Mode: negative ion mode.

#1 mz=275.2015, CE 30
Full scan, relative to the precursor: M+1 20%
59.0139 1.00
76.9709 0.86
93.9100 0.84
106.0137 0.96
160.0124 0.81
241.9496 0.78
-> Best ion formula, uncertain: C18H27O2-. A better scan would help confirm this. Some main peaks are unassigned, so the spectrum may be mixed. Retention 3.1 min.

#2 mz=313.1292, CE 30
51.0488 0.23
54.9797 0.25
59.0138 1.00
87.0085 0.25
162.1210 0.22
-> Best ion formula, uncertain: C15H21O7-. The spectrum may be mixed. Retention 3.1 min.
Peaks: m/z 59.0138 C2H3O2-; m/z 87.0085 C3H3O3-

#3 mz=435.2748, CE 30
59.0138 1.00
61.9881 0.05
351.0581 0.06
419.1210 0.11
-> Best ion formula, uncertain: C25H39O6-. The spectrum may be mixed. Retention 3.1 min.
Peaks: m/z 59.0138 C2H3O2-

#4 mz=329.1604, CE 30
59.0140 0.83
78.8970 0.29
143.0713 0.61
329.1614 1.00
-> Best ion formula, uncertain: C16H25O7-. The spectrum may be mixed. Retention 3.1 min.
Peaks: m/z 59.0140 C2H3O2-; m/z 143.0713 C7H11O3-; m/z 329.1614 precursor

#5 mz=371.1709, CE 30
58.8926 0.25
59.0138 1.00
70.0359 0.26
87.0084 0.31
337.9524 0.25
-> Best ion formula, uncertain: C18H27O8-. The spectrum may be mixed. Retention 3.1 min.
Peaks: m/z 59.0138 C2H3O2-; m/z 87.0084 C3H3O3-

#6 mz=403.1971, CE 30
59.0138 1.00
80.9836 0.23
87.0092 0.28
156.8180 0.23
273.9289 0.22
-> Best ion formula, uncertain: C19H31O9-. The spectrum may be mixed. Retention 3.1 min.
Peaks: m/z 59.0138 C2H3O2-; m/z 80.9836 HO5-; m/z 87.0092 C3H3O3-

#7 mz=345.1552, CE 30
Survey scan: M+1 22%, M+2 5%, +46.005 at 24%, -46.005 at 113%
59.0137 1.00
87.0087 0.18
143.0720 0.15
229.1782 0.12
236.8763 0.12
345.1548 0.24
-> Best ion formula, uncertain: C16H25O8-. Retention 3.1 min.
Peaks: m/z 59.0137 C2H3O2-; m/z 87.0087 C3H3O3-; m/z 143.0720 C7H11O3-; m/z 345.1548 precursor

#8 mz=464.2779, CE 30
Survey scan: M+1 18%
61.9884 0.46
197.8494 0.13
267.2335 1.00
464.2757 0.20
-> Best ion formula, uncertain: C22H43NO7P-. Retention 3.1 min.
Peaks: m/z 267.2335 C17H31O2-; m/z 464.2757 precursor

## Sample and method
Instrument: Thermo Orbitrap ID-X Tribrid
This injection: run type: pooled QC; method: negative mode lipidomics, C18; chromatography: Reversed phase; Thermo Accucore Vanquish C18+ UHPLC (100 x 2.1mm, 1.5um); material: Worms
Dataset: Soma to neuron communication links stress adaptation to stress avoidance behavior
